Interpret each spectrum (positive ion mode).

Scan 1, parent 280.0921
221.0186 Th, 1.000 = C5H11NaO6P+ (piece *CCOP(=O)([O-])OCC(O)CO)
104.1071 Th, 0.803 = C5H14NO+ choline
280.0921 Th, 0.445 = precursor
86.0965 Th, 0.164 = C5H12N+
164.9302 Th, 0.135
82.9450 Th, 0.115
222.0220 Th, 0.065
96.9219 Th, 0.052
164.9207 Th, 0.049
105.1105 Th, 0.049
Assignment: [M+Na]+ of C8H20NO6P, probably Glycero-3-phosphocholine, C[N+](C)(C)CCOP(=O)([O-])OCC(O)CO. A better scan would help confirm this. tR 17 s.
Ranked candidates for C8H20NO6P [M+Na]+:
0.79 Glycero-3-phosphocholine, C[N+](C)(C)CCOP(=O)([O-])OCC(O)CO
0.03 beta-glycerylphosphocholine, C[N+](C)(C)CCOP(=O)([O-])OC(CO)CO
0.18 none of these

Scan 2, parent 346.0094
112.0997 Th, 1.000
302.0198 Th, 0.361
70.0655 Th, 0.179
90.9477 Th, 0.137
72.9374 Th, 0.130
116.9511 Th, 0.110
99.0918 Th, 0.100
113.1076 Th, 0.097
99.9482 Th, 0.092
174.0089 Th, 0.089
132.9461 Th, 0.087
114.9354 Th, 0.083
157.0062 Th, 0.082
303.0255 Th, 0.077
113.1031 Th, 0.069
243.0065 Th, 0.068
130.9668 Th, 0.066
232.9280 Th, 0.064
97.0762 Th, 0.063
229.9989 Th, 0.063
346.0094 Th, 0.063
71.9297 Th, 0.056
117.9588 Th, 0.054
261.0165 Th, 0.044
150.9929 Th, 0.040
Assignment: Likely iron adduct ion: FeC10H14N2O8+. tR 32 s.

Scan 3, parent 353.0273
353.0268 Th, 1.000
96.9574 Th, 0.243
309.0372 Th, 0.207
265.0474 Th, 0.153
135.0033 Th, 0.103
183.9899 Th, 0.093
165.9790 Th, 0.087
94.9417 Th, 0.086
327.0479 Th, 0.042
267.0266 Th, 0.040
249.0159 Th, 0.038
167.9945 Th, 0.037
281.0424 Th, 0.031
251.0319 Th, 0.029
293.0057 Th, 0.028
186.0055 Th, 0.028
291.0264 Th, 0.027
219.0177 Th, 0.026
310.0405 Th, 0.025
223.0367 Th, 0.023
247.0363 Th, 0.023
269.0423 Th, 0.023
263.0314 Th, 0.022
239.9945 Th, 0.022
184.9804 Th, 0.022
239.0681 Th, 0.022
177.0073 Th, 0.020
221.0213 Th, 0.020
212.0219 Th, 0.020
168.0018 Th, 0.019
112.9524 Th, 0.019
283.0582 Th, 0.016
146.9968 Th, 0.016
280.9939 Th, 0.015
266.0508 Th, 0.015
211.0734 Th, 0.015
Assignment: Likely metal adduct ion. tR 23 s.

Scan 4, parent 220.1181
90.0550 Th, 1.000 = C3H8NO2+
90.9767 Th, 0.455
220.1181 Th, 0.320 = precursor
202.1080 Th, 0.311 = C9H16NO4+ (loss of H2O)
184.0973 Th, 0.198 = C9H14NO3+ (loss of 2 H2O)
116.0345 Th, 0.161 = C4H6NO3+ (piece *C(=O)NCCC(=O)O)
124.0760 Th, 0.106 = C7H10NO+ (loss of C2H8O4)
72.0447 Th, 0.076 = C3H6NO+
85.0649 Th, 0.068 = C5H9O+
98.0237 Th, 0.067 = C4H4NO2+
103.0755 Th, 0.067 = C5H11O2+ (piece *C(O)C(C)(C)CO)
142.0866 Th, 0.059 = C7H12NO2+ (loss of C2H6O3)
176.1185 Th, 0.050
95.0605 Th, 0.049
91.0584 Th, 0.043
Assignment: [M+H]+ of C9H17NO5, probably pantothenic acid, CC(C)(CO)C(O)C(=O)NCCC(=O)O. tR 33 s.
Ranked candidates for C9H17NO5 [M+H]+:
0.84 pantothenic acid, CC(C)(CO)C(O)C(=O)NCCC(=O)O
0.16 none of these

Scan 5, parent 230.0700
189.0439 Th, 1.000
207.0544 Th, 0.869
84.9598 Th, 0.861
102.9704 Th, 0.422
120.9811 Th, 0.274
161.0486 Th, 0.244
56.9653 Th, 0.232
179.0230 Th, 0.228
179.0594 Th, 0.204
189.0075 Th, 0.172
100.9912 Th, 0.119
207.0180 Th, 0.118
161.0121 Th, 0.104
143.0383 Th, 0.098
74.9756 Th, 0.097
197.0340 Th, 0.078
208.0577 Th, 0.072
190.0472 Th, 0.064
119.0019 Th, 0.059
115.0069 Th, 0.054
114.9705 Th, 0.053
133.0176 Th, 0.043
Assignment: Likely calcium adduct ion: CaC8H16NO4+. tR 28 s.

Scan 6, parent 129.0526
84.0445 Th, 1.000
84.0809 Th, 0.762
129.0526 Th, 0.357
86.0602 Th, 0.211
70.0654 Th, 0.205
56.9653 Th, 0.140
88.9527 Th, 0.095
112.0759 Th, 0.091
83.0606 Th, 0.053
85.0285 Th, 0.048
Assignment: Fragments with one fitting formula: 84.0445 C4H6NO+, 83.0606 C4H7N2+. Commonly read as 84.0445 (glutamate or glutamine fragment), though other structures fit. Formula: undetermined. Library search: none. tR 18 s.

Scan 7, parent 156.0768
110.0715 Th, 1.000 = C5H8N3+ histidine immonium
58.0656 Th, 0.620 = C3H8N+ (loss of C3H2N2O2)
156.0768 Th, 0.198 = precursor
56.9653 Th, 0.083
84.9598 Th, 0.072
74.9312 Th, 0.070
95.0604 Th, 0.061 = C5H7N2+ (loss of CH3NO2)
83.0493 Th, 0.054 = C5H7O+ (loss of CH3N3O)
111.0748 Th, 0.049
Assignment: [M+H]+ of C6H9N3O2, probably histidine, NC(Cc1c[nH]cn1)C(=O)O. Class: Carboxylic acids and derivatives. tR 31 s.
Ranked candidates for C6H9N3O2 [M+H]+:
0.87 histidine, NC(Cc1c[nH]cn1)C(=O)O
0.13 none of these

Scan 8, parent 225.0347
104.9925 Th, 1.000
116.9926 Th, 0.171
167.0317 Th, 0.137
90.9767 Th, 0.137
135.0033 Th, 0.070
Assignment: Formula candidates: C7H14O4PS+ (71% of fragment height). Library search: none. tR 20 s.

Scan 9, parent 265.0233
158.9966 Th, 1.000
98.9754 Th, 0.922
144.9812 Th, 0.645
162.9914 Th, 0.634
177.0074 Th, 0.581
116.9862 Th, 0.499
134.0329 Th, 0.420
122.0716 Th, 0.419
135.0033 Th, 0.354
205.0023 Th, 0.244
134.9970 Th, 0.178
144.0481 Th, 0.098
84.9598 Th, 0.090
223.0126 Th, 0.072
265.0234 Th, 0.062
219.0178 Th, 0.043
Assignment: Likely calcium adduct ion: CaC7H13O8+. tR 22 s.

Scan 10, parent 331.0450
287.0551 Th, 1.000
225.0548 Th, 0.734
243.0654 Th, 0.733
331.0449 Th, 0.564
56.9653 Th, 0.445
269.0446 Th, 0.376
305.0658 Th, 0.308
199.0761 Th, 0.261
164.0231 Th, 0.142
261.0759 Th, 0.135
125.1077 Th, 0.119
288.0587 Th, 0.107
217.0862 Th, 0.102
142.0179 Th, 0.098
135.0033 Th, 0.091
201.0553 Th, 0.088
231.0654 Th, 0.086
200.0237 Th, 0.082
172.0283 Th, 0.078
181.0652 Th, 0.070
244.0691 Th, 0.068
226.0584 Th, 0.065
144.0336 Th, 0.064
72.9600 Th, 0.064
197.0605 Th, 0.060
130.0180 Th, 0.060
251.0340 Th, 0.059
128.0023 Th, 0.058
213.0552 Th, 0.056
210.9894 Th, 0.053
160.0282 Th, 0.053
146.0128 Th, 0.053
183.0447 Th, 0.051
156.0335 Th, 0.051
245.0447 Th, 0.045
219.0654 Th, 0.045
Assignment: Losses from the precursor: CO2 to 287.0551. Formula candidates: C16H11O8+ (52% of fragment height). Under C16H11O8+: fragment formulas: 287.0551 C15H11O6+, 269.0446 C15H9O5+, 245.0447 C13H9O5+, 243.0654 C14H11O4+, 231.0654 C13H11O4+, 225.0548 C14H9O3+, 213.0552 C13H9O3+, 201.0553 C12H9O3+, 199.0761 C13H11O2+, 197.0605 C13H9O2+, 183.0447 C12H7O2+, 181.0652 C13H9O+. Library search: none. tR 24 s.

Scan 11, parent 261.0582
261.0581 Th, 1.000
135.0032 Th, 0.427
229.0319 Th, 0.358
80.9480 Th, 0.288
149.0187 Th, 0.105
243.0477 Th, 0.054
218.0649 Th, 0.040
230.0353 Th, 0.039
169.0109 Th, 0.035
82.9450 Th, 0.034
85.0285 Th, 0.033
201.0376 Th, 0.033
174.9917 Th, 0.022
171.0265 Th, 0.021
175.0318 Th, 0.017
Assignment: Likely formula C8H14O8 ([M+Na]+, ion C8H14NaO8+). tR 22 s.

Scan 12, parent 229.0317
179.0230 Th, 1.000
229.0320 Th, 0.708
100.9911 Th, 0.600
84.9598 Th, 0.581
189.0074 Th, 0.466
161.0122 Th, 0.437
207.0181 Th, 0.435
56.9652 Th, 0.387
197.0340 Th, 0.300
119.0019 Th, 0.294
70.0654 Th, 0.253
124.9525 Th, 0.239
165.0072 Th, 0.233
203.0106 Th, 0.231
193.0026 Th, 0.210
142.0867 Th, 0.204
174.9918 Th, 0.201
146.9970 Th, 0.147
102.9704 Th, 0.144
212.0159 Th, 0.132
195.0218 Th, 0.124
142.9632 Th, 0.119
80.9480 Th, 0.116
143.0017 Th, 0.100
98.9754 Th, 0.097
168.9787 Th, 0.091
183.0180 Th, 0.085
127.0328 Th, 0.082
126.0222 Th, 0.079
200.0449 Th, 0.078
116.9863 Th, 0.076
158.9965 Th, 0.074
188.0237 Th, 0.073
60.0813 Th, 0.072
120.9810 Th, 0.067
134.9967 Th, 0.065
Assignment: Formula: undetermined. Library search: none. tR 23 s.

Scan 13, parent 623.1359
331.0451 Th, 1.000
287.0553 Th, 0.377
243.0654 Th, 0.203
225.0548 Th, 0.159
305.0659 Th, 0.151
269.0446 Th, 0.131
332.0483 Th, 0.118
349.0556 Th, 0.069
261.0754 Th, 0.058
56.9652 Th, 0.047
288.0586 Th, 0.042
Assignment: Formula candidates: C26H27N2O16+ (92% of fragment height). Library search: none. tR 31 s.

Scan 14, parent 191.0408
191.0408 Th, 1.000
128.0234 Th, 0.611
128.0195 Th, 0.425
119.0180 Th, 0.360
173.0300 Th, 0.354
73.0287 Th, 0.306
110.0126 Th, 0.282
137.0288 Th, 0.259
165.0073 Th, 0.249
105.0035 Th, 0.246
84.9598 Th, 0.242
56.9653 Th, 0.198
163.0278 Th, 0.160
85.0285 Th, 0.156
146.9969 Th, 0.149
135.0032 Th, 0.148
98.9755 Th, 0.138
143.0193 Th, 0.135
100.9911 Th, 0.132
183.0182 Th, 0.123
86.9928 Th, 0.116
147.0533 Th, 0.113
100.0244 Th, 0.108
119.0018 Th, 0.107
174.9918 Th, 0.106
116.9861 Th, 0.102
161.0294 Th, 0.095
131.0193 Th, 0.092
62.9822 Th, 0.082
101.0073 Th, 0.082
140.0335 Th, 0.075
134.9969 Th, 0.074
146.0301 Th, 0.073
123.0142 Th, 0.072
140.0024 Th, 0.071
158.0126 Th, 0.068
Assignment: Losses from the precursor: H2O to 173.0300, CH2O to 161.0294, C2H4O2 to 131.0193. Formula: undetermined. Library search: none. tR 23 s.

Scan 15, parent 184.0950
125.0213 Th, 1.000 = C4H6NaO3+ (loss of C3H9N)
184.0950 Th, 0.245 = precursor
84.9598 Th, 0.153
126.0247 Th, 0.043
Assignment: Tentative composition C7H15NNaO3+. tR 19 s.

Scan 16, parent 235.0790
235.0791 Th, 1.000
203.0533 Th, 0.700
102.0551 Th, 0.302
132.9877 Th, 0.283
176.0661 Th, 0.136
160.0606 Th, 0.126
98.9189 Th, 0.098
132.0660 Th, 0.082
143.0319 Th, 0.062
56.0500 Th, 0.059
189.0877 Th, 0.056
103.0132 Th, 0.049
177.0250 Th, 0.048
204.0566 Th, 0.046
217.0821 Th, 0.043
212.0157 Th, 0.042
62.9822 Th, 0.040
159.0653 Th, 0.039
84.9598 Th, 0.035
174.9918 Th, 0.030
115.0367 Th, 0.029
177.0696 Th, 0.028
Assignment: Likely formula C7H16O7 ([M+Na]+, ion C7H16NaO7+). tR 21 s.

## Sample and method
Sample origin: Mus musculus
Mass spectrometer: Q Exactive
Study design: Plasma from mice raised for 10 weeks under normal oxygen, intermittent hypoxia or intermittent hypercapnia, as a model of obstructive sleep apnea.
Time: 10 weeks
Material: blood plasma
Title: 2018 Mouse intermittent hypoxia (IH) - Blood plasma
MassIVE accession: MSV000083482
